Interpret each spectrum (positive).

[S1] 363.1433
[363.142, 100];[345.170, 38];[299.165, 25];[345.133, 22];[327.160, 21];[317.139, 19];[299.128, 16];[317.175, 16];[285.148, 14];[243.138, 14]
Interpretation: Ion C19H23O7+, likely [M+H]+ of C19H22O7; structure open. Confidence 0.89. tR 6.0 min.
Peaks:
243.138 C16H19O2+
285.148 C18H21O3+ loss of CH2O4
299.128 C18H19O4+ loss of CH2O2 + H2O
317.139 C18H21O5+ loss of CH2O2
345.133 C19H21O6+ loss of H2O
363.142 precursor

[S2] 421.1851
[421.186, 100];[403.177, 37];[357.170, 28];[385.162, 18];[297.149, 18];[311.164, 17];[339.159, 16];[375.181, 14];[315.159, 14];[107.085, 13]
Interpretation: Ion C22H29O8+, likely [M+H]+ of C22H28O8; structure open. Confidence 0.90. tR 6.2 min.
Peaks:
107.085 C8H11+
297.149 C19H21O3+
311.164 C20H23O3+
315.159 C19H23O4+
339.159 C21H23O4+ loss of CH6O4
357.170 C21H25O5+ loss of CH2O2 + H2O
375.181 C21H27O6+ loss of CH2O2
421.186 precursor

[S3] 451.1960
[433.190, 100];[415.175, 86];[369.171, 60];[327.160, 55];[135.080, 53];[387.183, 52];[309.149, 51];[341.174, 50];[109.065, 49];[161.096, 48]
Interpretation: Tentative composition C23H31O9+. Confidence 0.84. tR 6.3 min.
Peaks:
109.065 C7H9O+
135.080 C9H11O+
161.096 C11H13O+
309.149 C20H21O3+
327.160 C20H23O4+
341.174 C21H25O4+
369.171 C22H25O5+ loss of CH6O4
415.175 C23H27O7+ loss of 2 H2O

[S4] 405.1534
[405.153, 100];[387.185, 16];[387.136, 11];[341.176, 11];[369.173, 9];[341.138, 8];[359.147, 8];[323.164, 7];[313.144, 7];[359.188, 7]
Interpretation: Tentative composition C21H25O8+. This scan alone may not settle the call. Confidence 0.83. tR 6.0 min.
Peaks:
313.144 C19H21O4+ loss of C2H4O4
341.138 C20H21O5+ loss of CH2O2 + H2O
405.153 precursor

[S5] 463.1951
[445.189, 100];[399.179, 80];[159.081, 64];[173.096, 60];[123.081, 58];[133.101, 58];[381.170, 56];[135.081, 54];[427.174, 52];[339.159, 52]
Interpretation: The ion is C24H31O9+. This scan alone may not settle the call. Confidence 0.94. tR 6.1 min.
Peaks:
123.081 C8H11O+
133.101 C10H13+
135.081 C9H11O+
159.081 C11H11O+
173.096 C12H13O+
339.159 C21H23O4+
381.170 C23H25O5+ loss of CH6O4
399.179 C23H27O6+ loss of CH2O2 + H2O
427.174 C24H27O7+ loss of 2 H2O

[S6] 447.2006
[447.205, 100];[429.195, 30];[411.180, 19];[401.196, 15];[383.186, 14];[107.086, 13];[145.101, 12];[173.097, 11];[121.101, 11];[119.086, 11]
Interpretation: Mass differences fit 2 H2O to 411.180, CH2O2 to 401.196. Small ions: 145.101 C11H13+, 121.101 C9H13+, 119.086 C9H11+, 107.086 C8H11+. tR 6.6 min.

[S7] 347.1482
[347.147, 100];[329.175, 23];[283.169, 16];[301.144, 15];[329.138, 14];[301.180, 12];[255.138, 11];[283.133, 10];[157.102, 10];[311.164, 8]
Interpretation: Ion C19H23O6+, likely [M+H]+ of C19H22O6; structure open. Confidence 0.92. tR 6.7 min.
Peaks:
157.102 C12H13+
255.138 C17H19O2+ loss of C2H4O4
283.133 C18H19O3+ loss of CH2O2 + H2O
301.144 C18H21O4+ loss of CH2O2
329.138 C19H21O5+ loss of H2O
347.147 precursor

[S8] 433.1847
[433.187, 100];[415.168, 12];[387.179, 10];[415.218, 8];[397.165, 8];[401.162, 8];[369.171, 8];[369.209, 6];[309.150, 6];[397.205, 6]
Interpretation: Tentative composition C23H29O8+. This scan alone may not settle the call. tR 7.1 min.

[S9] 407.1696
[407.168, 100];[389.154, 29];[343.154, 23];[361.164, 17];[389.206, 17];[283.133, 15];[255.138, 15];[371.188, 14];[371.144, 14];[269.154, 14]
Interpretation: Ion C21H27O8+, likely [M+H]+ of C21H26O8; structure open. Confidence 0.84. tR 6.5 min.
Peaks:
255.138 C17H19O2+
269.154 C18H21O2+
283.133 C18H19O3+
343.154 C20H23O5+ loss of CH2O2 + H2O
361.164 C20H25O6+ loss of CH2O2
407.168 precursor

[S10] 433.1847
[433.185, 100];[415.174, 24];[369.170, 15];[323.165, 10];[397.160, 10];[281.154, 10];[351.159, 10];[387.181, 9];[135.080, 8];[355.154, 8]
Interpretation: Ion C23H29O8+, likely [M+H]+ of C23H28O8; structure open. This scan alone may not settle the call. Confidence 0.83. tR 6.4 min.
Peaks:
135.080 C9H11O+
281.154 C19H21O2+
323.165 C21H23O3+
351.159 C22H23O4+ loss of CH6O4
355.154 C21H23O5+ loss of C2H6O3
369.170 C22H25O5+ loss of CH2O2 + H2O
387.181 C22H27O6+ loss of CH2O2
415.174 C23H27O7+ loss of H2O
433.185 precursor

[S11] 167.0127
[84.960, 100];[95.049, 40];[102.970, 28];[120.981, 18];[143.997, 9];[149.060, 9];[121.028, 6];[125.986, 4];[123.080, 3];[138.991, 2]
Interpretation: Likely inorganic or metal-containing ion. Confidence 0.80. tR 6.8 min.

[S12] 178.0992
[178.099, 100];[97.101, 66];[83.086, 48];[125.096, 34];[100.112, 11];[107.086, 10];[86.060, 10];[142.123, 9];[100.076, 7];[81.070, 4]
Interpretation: [M+H]+ of C8H16ClNO; best candidate, uncertain: 8-chlorooctanamide, NC(=O)CCCCCCCCl. Class: Fatty Acyls. Confidence 0.64. tR 6.7 min.
Ranked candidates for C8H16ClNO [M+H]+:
8-chlorooctanamide, NC(=O)CCCCCCCCl (0.64)
something else (0.36)
Peaks:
81.070 C6H9+ loss of C2H8ClNO
83.086 C6H11+ loss of C2H6ClNO
86.060 C4H8NO+ loss of C4H9Cl
97.101 C7H13+ loss of CH4ClNO
100.076 C5H10NO+ loss of C3H7Cl
100.112 C6H14N+ loss of C2H3ClO
142.123 C8H16NO+ loss of HCl
178.099 precursor

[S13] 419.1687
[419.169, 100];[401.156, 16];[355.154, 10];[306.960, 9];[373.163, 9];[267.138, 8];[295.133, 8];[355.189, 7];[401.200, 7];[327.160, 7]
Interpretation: Likely metal adduct ion. Confidence 0.57. tR 6.1 min.

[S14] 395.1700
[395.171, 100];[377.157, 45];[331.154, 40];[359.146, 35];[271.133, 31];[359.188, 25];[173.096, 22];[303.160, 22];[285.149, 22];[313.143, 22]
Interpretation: Ion C20H27O8+, likely [M+H]+ of C20H26O8; structure open. Confidence 0.91. tR 6.7 min.
Peaks:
173.096 C12H13O+
271.133 C17H19O3+
285.149 C18H21O3+
303.160 C18H23O4+ loss of C2H4O4
313.143 C19H21O4+ loss of CH6O4
331.154 C19H23O5+ loss of CH2O2 + H2O
395.171 precursor

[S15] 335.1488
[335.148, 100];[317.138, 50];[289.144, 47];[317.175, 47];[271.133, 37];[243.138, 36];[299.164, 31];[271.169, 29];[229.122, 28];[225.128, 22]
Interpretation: Ion C18H23O6+, likely [M+H]+ of C18H22O6; structure open. Confidence 0.74. tR 6.4 min.
Peaks:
225.128 C16H17O+
229.122 C15H17O2+
243.138 C16H19O2+ loss of C2H4O4
271.133 C17H19O3+ loss of CH2O2 + H2O
289.144 C17H21O4+ loss of CH2O2
317.138 C18H21O5+ loss of H2O
335.148 precursor

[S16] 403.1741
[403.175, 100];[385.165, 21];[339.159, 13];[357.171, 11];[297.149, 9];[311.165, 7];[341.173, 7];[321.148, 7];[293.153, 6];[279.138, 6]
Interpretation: Tentative composition C20H28NaO7+. This scan alone may not settle the call. Confidence 0.73. tR 6.1 min.
Peaks:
279.138 C19H19O2+
297.149 C19H21O3+
311.165 C20H23O3+ loss of H5NaO4
403.175 precursor

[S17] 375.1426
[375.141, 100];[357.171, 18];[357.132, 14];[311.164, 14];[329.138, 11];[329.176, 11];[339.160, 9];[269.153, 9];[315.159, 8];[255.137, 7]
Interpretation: Mass differences fit H2O to 357.132, CH2O2 to 329.138. tR 6.2 min.

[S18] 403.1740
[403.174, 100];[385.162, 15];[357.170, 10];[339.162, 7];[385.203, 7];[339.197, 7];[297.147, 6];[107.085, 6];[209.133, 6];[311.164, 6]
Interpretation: Tentative composition C22H27O7+. This scan alone may not settle the call. Confidence 0.90. tR 6.5 min.
Peaks:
107.085 C8H11+
209.133 C16H17+
311.164 C20H23O3+ loss of C2H4O4
357.170 C21H25O5+ loss of CH2O2
403.174 precursor

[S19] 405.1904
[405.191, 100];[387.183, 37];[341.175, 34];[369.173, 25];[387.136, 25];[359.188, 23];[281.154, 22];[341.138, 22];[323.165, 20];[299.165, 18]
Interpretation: Ion C22H29O7+, likely [M+H]+ of C22H28O7; structure open. Confidence 0.83. tR 6.5 min.
Peaks:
281.154 C19H21O2+
299.165 C19H23O3+
323.165 C21H23O3+ loss of CH6O4
341.138 C20H21O5+ loss of C2H8O2
341.175 C21H25O4+ loss of CH2O2 + H2O
405.191 precursor

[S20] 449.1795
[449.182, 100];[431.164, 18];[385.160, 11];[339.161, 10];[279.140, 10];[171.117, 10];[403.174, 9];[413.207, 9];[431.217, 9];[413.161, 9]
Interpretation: The ion is C23H29O9+. This scan alone may not settle the call. tR 6.2 min.

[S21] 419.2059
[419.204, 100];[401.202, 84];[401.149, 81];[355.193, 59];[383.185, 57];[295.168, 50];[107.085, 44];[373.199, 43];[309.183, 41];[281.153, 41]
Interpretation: Tentative composition C23H31O7+. tR 6.8 min.

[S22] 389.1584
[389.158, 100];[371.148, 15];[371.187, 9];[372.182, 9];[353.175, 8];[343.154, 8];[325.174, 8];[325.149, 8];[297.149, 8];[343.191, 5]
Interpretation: Tentative composition C19H26NaO7+. Confidence 0.74. tR 6.3 min.
Peaks:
297.149 C19H21O3+ loss of H5NaO4
389.158 precursor

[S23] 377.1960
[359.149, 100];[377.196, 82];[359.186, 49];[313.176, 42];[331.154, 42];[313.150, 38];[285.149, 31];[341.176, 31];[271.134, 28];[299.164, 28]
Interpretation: Ion C21H29O6+, likely [M+H]+ of C21H28O6; structure open. Confidence 0.89. tR 7.0 min.
Peaks:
285.149 C18H21O3+ loss of C3H8O3
299.164 C19H23O3+ loss of C2H6O3
331.154 C19H23O5+ loss of C2H6O
341.176 C21H25O4+ loss of 2 H2O
359.186 C21H27O5+ loss of H2O
377.196 precursor

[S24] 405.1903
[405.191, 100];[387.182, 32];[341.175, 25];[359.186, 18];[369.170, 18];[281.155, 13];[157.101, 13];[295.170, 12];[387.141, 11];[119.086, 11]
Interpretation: Ion C22H29O7+, likely [M+H]+ of C22H28O7; structure open. Confidence 0.83. tR 6.9 min.
Peaks:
119.086 C9H11+
157.101 C12H13+
281.155 C19H21O2+
295.170 C20H23O2+
341.175 C21H25O4+ loss of CH2O2 + H2O
359.186 C21H27O5+ loss of CH2O2
369.170 C22H25O5+ loss of 2 H2O
405.191 precursor

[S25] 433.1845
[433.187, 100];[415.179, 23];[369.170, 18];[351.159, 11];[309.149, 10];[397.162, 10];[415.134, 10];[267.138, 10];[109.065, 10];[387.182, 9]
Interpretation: Ion C23H29O8+, likely [M+H]+ of C23H28O8; structure open. Confidence 0.71. tR 6.1 min.
Peaks:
109.065 C7H9O+
267.138 C18H19O2+
309.149 C20H21O3+
351.159 C22H23O4+ loss of CH6O4
369.170 C22H25O5+ loss of CH2O2 + H2O
433.187 precursor

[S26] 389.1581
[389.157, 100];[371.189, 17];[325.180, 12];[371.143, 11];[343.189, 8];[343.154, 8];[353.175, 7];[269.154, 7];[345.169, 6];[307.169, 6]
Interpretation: Tentative composition C19H26NaO7+. Confidence 0.74. tR 7.0 min.
Peaks:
269.154 C18H21O2+
389.157 precursor

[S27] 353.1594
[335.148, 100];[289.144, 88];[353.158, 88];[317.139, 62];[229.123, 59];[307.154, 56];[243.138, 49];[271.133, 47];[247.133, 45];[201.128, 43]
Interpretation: Ion C18H25O7+, likely [M+H]+ of C18H24O7; structure open. Confidence 0.95. tR 6.1 min.
Peaks:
201.128 C14H17O+
229.123 C15H17O2+
243.138 C16H19O2+
247.133 C15H19O3+
271.133 C17H19O3+ loss of CH6O4
289.144 C17H21O4+ loss of CH2O2 + H2O
307.154 C17H23O5+ loss of CH2O2
317.139 C18H21O5+ loss of 2 H2O
353.158 precursor

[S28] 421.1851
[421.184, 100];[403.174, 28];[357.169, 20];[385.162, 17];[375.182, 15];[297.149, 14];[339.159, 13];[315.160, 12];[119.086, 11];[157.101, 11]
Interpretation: Ion C22H29O8+, likely [M+H]+ of C22H28O8; structure open. Confidence 0.86. tR 6.6 min.
Ranked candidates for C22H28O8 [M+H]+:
CC1CC12C(=O)C1=C(C(=O)C2O)C2(C)CCCC(C)(CC(=O)O)C2C(O)C1OC=O (0.10)
something else (0.90)
Peaks:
119.086 C9H11+
157.101 C12H13+
297.149 C19H21O3+
315.160 C19H23O4+
339.159 C21H23O4+ loss of CH6O4
357.169 C21H25O5+ loss of CH2O2 + H2O
421.184 precursor

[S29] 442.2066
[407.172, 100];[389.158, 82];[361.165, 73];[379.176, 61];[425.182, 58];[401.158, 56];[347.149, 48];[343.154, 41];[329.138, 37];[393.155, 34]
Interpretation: Ion C21H32NO9+, likely [M+NH4]+ of C21H28O9; structure open. Confidence 0.97. tR 6.2 min.
Peaks:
329.138 C19H21O5+
343.154 C20H23O5+ loss of CH9NO4
347.149 C19H23O6+ loss of C2H9NO3
361.165 C20H25O6+ loss of CH7NO3
379.176 C20H27O7+ loss of CH5NO2
393.155 C20H25O8+ loss of CH7NO
425.182 C21H29O9+ loss of NH3

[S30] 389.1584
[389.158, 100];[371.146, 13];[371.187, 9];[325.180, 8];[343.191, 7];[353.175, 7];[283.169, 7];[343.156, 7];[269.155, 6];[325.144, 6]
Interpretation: Tentative composition C21H25O7+. This scan alone may not settle the call. Confidence 0.81. tR 6.6 min.
Peaks:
269.155 C18H21O2+
283.169 C19H23O2+
325.144 C20H21O4+ loss of CH2O2 + H2O
389.158 precursor

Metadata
Source given for the study: environmental samples
Mass spectrometer: Q Exactive
Method: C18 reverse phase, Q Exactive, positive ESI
Extract: solid phase extraction (PPL), methanol
Material: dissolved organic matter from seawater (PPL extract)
Project: Lab ETNP 2017 and 2018
